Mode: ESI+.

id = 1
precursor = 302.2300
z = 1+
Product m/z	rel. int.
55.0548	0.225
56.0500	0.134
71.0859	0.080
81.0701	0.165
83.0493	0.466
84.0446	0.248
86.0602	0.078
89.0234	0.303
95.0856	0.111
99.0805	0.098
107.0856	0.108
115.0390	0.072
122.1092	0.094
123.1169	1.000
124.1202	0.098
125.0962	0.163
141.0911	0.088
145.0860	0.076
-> Tentative composition C16H32NO4+. (p = 0.77). Retention 3.7 min.
Peaks: 55.0548 = C4H7+; 71.0859 = C5H11+; 81.0701 = C6H9+; 83.0493 = C5H7O+; 89.0234 = C3H5O3+; 95.0856 = C7H11+; 99.0805 = C6H11O+; 107.0856 = C8H11+; 115.0390 = C5H7O3+; 123.1169 = C9H15+; 125.0962 = C8H13O+; 141.0911 = C8H13O2+; 145.0860 = C7H13O3+

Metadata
Species: Homo sapiens
MS platform: Q Exactive
This injection: material: arm skin swab; extract: ethanol-water (9:1); method: C18 reverse phase, positive ESI, Q Exactive; time: day 5
